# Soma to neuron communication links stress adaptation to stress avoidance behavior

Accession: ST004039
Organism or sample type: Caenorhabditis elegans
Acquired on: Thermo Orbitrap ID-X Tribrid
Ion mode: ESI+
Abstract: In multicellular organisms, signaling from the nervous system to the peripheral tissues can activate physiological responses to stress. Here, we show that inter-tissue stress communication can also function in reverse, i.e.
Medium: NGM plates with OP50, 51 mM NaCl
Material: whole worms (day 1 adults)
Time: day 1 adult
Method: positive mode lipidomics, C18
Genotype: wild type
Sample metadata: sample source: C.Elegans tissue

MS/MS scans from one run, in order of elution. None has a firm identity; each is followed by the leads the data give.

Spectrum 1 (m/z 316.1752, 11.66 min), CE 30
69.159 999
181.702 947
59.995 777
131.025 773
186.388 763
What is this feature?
Ion formula probably C15H26NO6+. Another ion of the same compound would help confirm this. Much of the strong signal is not assigned to this ion. The spectrum may be mixed.

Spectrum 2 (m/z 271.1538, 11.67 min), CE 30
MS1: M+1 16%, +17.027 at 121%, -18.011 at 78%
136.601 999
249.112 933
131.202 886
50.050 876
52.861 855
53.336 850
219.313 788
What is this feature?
Ion formula probably C14H23O5+. Another ion of the same compound would help confirm this. Much of the strong signal is not assigned to this ion.

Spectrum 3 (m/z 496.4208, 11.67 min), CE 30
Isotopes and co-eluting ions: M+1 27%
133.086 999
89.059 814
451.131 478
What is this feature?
Ion formula probably C26H58NO7+.
Possible structures for C26H54O7 [M+NH4]+ (probability): 3,6,9,12,15,18-Hexaoxadotriacontan-1-ol, CCCCCCCCCCCCCCOCCOCCOCCOCCOCCOCCO (28%) | none of these (72%)

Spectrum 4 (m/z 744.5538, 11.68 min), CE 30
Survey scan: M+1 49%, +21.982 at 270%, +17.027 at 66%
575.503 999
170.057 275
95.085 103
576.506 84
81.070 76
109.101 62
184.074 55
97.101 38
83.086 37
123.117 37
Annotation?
Ion C41H79NO8P+, likely [M+H]+ of C41H78NO8P; structure open.
Fragment ions: 81.070 C6H9+ | 95.085 C7H11+ | 109.101 C8H13+ | 170.057 C4H13NO4P+ | 184.074 C5H15NO4P+ | 575.503 C37H67O4+ (C4H12NO4P lost)
Possible structures for C41H78NO8P [M+H]+ (probability): CCCCCC=CCC=CCCCCCCCC(=O)OC(COC(=O)CCCCCCCCCCCCCCC)COP(=O)(O)OCCN(C)C (19%) | CCCCCC=CCC=CCCCCCCCC(=O)OCC(COP(=O)(O)OCCN(C)C)OC(=O)CCCCCCCCCCCCCCC (18%) | CCCCC=CCCCCCCCC(=O)OCC(COP(=O)(O)OCCN(C)C)OC(=O)CCCCCCCCCC=CCCCCCCCC (5%) | none of these (58%)

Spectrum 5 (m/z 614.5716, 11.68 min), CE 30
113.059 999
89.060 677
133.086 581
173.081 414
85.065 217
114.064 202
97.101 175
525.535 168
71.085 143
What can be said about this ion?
Ion formula probably C37H76NO5+. The spectrum may be mixed.
Fragment ions: 71.085 C5H11+ | 85.065 C5H9O+ | 97.101 C7H13+ | 113.059 C6H9O2+ | 173.081 C8H13O4+

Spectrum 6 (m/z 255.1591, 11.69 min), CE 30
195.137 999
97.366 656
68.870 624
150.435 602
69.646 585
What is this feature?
Ion formula probably C14H23O4+. A better scan would help confirm this. Much of the strong signal is not assigned to this ion. The spectrum may be mixed.

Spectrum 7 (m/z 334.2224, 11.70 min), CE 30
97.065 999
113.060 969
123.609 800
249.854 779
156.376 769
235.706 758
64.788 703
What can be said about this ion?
Ion formula C16H32NO6+; adduct and structure open. Much of the strong signal is not assigned to this ion. The spectrum may be mixed.

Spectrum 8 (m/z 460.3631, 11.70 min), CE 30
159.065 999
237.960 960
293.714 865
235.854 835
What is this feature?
Ion formula C25H50NO6+; adduct and structure open. A better scan would help confirm this. Much of the strong signal is not assigned to this ion. The spectrum may be mixed.

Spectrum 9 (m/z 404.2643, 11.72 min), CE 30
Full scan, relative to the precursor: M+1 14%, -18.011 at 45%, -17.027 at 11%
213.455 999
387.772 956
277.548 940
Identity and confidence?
Ion formula probably C20H38NO7+. Another ion of the same compound would help confirm this. Much of the strong signal is not assigned to this ion.

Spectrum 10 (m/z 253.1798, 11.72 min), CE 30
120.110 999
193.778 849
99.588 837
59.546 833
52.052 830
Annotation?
Ion formula probably C15H25O3+. A better scan would help confirm this. Much of the strong signal is not assigned to this ion. The spectrum may be mixed.

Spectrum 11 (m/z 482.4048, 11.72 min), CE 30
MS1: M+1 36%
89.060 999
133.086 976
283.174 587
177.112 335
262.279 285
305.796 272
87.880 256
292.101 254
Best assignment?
[M+NH4]+ of C25H52O7; a weak lead is CCCCCCCCCCCCCOCCOCCOCCOCCOCCOCCO or something close to it. Class: Organooxygen compounds.
Fragment ions: 283.174 C12H27O7+ (C13H29N lost)
Possible structures for C25H52O7 [M+NH4]+ (probability): CCCCCCCCCCCCCOCCOCCOCCOCCOCCOCCO (44%) | none of these (56%)

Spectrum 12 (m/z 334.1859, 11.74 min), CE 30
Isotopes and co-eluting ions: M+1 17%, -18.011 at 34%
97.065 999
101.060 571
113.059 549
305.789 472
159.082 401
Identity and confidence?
Ion formula probably C15H28NO7+.
Fragment ions: 97.065 C6H9O+ | 101.060 C5H9O2+ | 113.059 C6H9O2+

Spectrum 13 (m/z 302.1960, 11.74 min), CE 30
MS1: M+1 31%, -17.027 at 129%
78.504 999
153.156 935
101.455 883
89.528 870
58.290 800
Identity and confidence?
Ion formula probably C15H28NO5+. A better scan would help confirm this. Much of the strong signal is not assigned to this ion.

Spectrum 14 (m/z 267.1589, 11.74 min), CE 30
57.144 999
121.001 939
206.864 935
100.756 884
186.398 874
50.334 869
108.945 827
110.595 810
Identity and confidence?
Ion formula C15H23O4+; adduct and structure open. A better scan would help confirm this. Much of the strong signal is not assigned to this ion.

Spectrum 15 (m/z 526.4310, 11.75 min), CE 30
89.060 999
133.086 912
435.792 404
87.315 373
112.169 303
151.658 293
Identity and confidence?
Ion C27H60NO8+, likely [M+NH4]+ of C27H56O8; structure open.
Possible structures for C27H56O8 [M+NH4]+ (probability): CCCCCCCCCCCCCOCCOCCOCCOCCOCCOCCOCCO (10%) | none of these (90%)

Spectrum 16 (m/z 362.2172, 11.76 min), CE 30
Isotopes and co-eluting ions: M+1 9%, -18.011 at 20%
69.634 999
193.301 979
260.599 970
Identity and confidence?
Ion formula probably C17H32NO7+. A better scan would help confirm this. Much of the strong signal is not assigned to this ion.

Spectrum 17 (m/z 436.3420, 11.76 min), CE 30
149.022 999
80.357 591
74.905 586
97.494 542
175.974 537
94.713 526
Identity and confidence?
Ion formula probably C26H46NO4+. Much of the strong signal is not assigned to this ion. The spectrum may be mixed.

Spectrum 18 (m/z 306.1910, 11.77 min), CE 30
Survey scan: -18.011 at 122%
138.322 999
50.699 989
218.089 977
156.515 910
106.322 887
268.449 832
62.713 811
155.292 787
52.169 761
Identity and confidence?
Ion formula probably C14H28NO6+. A better scan would help confirm this. Much of the strong signal is not assigned to this ion.

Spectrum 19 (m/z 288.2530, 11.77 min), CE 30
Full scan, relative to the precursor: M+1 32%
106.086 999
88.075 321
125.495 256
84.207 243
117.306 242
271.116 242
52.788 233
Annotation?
[M+H]+ of C16H33NO3; a weak lead is Lauryl diethanolamide, CCCCCCCCCCCC(=O)N(CCO)CCO or something close to it.
Fragment ions: 88.075 C4H10NO+ | 106.086 C4H12NO2+ (C12H22O lost)
Possible structures for C16H33NO3 [M+H]+ (probability): Lauryl diethanolamide, CCCCCCCCCCCC(=O)N(CCO)CCO (48%) | none of these (52%)

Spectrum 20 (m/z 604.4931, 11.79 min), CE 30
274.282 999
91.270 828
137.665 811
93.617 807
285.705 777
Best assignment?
Ion formula C37H66NO5+; adduct and structure open. A better scan would help confirm this. Much of the strong signal is not assigned to this ion.

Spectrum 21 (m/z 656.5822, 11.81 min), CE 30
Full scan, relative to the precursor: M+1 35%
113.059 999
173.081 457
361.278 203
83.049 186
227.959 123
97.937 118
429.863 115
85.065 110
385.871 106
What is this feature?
Ion C39H78NO6+, likely [M+NH4]+ of C39H74O6; structure open.
Fragment ions: 83.049 C5H7O+ | 85.065 C5H9O+ | 113.059 C6H9O2+ | 173.081 C8H13O4+

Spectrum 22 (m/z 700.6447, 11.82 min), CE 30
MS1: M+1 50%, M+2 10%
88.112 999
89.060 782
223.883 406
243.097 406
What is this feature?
Ion formula probably C42H86NO6+.

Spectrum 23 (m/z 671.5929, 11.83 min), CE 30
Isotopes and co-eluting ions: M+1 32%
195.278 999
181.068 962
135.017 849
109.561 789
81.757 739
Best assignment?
Ion formula probably C39H79N2O6+. Another ion of the same compound would help confirm this. Much of the strong signal is not assigned to this ion.

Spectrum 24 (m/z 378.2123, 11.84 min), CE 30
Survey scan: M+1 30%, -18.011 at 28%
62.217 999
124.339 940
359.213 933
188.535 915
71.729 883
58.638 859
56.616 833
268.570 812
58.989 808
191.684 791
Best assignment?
Ion formula probably C17H32NO8+. A better scan would help confirm this. Much of the strong signal is not assigned to this ion.

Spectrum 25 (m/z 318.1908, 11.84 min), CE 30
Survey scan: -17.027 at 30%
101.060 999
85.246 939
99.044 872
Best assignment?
Ion formula probably C15H28NO6+. A better scan would help confirm this.
Fragment ions: 99.044 C5H7O2+ | 101.060 C5H9O2+

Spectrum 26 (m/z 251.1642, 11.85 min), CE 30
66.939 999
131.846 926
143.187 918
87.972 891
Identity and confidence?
Ion formula probably C15H23O3+. A better scan would help confirm this. Much of the strong signal is not assigned to this ion.

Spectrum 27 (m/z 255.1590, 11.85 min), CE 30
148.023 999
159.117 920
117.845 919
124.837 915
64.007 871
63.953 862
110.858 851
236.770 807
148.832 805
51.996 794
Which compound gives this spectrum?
Ion formula C14H23O4+; adduct and structure open. A better scan would help confirm this. Much of the strong signal is not assigned to this ion. The spectrum may be mixed.

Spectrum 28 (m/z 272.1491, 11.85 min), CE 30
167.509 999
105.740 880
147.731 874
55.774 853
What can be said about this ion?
Ion formula C13H22NO5+; adduct and structure open. A better scan would help confirm this. Much of the strong signal is not assigned to this ion. The spectrum may be mixed.

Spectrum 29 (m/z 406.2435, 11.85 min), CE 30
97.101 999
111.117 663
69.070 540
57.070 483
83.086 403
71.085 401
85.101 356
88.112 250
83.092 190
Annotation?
Ion formula probably C19H36NO8+. A better scan would help confirm this. The spectrum may be mixed.
Fragment ions: 57.070 C4H9+ | 69.070 C5H9+ | 71.085 C5H11+ | 83.086 C6H11+ | 85.101 C6H13+ | 88.112 C5H14N+ | 97.101 C7H13+ | 111.117 C8H15+

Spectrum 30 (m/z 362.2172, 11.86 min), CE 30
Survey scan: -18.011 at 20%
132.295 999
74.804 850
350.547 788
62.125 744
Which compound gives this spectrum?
Ion formula probably C17H32NO7+. A better scan would help confirm this. Much of the strong signal is not assigned to this ion.
